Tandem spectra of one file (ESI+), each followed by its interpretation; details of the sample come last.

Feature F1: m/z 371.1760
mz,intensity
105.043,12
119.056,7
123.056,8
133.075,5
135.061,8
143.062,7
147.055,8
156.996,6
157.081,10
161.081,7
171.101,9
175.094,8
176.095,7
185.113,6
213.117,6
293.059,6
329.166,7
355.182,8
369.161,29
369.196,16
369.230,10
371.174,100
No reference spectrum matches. Formula: undetermined. Neutral losses: C2H2O to 329.166. Fragments with one fitting formula: 161.081 C7H13O4+. Elutes at 1.1 min.

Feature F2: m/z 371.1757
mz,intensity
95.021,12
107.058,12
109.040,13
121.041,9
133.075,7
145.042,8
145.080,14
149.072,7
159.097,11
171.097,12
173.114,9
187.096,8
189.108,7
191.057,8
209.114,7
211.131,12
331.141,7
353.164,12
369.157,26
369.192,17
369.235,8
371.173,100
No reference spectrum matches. Formula: undetermined. Neutral losses: H2O to 353.164. Fragments with one fitting formula: 109.040 C5H5N2O+. Elutes at 1.2 min.

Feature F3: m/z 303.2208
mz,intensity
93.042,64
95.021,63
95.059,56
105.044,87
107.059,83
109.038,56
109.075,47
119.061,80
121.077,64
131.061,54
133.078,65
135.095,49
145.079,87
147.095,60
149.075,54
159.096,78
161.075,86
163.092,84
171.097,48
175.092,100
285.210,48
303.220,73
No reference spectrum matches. Formula: undetermined. Neutral losses: H2O to 285.210. Elutes at 1.3 min.

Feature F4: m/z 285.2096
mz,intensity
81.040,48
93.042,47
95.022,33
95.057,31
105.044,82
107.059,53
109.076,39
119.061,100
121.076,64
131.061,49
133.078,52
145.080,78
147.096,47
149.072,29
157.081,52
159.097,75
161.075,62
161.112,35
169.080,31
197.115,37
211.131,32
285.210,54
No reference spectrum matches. Formula: undetermined. Fragments with one fitting formula: 109.076 C6H9N2+. Elutes at 1.3 min.

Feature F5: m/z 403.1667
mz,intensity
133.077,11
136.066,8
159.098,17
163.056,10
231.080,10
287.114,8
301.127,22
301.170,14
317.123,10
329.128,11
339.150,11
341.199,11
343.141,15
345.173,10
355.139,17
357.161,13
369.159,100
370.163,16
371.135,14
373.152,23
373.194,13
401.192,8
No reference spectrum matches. Formula: undetermined. Neutral losses: CH2O2 to 357.161, CH2O2 + H2O to 339.150. Elutes at 1.3 min.

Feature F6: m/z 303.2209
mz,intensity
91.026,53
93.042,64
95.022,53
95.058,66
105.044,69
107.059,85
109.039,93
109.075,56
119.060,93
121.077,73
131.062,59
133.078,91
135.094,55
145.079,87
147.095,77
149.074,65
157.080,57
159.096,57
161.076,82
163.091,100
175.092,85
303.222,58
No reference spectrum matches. Formula: undetermined. Elutes at 1.3 min.

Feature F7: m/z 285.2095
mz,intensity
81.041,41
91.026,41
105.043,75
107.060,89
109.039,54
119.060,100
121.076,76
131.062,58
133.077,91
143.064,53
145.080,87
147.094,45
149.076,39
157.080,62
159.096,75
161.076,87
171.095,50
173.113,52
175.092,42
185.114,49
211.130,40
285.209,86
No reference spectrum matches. Formula: undetermined. Elutes at 1.3 min.

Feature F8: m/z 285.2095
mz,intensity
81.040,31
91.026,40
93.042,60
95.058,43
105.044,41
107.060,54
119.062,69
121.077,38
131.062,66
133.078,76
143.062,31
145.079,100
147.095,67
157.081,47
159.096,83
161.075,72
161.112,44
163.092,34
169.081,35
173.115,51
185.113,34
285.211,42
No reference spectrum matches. Formula: undetermined. Elutes at 1.4 min.

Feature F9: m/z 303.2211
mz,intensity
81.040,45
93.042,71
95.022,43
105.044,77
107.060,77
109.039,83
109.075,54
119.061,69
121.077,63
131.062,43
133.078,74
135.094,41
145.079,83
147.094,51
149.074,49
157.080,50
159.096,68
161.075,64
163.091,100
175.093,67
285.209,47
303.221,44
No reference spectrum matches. Formula: undetermined. Neutral losses: H2O to 285.209. Elutes at 1.4 min.

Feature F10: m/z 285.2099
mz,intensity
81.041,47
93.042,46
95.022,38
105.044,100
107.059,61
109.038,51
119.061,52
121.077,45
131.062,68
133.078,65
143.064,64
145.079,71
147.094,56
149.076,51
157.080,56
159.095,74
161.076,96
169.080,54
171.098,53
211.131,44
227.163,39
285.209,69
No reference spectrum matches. Formula: undetermined. Elutes at 1.4 min.

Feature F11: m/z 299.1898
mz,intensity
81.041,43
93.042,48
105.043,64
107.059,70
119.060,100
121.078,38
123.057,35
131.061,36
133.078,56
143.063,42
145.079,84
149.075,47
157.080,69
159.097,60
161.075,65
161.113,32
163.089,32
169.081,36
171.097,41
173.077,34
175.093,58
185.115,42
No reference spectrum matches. Formula: undetermined. Elutes at 1.5 min.

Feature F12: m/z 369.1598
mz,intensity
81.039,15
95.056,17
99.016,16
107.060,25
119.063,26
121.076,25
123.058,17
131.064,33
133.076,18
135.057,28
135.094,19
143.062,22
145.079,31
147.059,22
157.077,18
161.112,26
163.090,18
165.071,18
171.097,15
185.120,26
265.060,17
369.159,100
Tentative composition C16H25N4O4S+. Estimated probability 0.61. Elutes at 1.5 min.
Candidates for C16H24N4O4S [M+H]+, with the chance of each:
- CCNS(=O)(=O)C1CCN(C(=O)c2cccnc2N2CCOCC2)C1, p=0.10
- CCS(=O)(=O)N1CCN(C(=O)c2cccnc2N2CCOCC2)CC1, p=0.04
- not listed, p=0.86
Peak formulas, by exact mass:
- 107.060: C6H7N2+
- 119.063: C4H11N2S+
- 147.059: C5H11N2OS+
- 163.090: C6H15N2OS+
- 185.120: C13H15N+•
- 369.159: C16H25N4O4S+ (precursor)

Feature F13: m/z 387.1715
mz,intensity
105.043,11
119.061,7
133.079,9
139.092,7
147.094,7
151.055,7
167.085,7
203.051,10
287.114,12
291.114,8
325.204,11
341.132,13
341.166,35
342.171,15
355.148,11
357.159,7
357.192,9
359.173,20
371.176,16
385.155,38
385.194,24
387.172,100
Tentative composition C24H23N2O3+. Another ion of the same compound would help confirm this. Elutes at 1.5 min.

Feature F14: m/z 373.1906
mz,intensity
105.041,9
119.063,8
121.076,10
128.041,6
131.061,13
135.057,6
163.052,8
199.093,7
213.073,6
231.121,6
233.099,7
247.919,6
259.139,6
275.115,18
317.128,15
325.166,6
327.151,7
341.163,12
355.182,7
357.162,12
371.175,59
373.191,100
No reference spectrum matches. Formula: undetermined. Neutral losses: CH4O to 341.163, C4H8 to 317.128. Elutes at 1.5 min.

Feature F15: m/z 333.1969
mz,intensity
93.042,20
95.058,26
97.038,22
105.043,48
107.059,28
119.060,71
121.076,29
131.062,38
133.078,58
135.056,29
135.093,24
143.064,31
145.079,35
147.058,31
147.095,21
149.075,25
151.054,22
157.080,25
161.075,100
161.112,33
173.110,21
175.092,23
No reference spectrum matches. Formula: undetermined. Fragments with one fitting formula: 119.060 C7H7N2+. Elutes at 1.5 min.

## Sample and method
Organism or sample type: Sarcophyton glaucum
Instrument: maXis
Method: C18 reverse phase, ESI positive, maXis
Setting: marine, 5-30 m depth
Extract: dichloromethane-methanol (1:1)
Material: soft coral, dried
Data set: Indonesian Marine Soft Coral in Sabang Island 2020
Tags: Diterpenoid, Cembrane, Sabang Island
Accession: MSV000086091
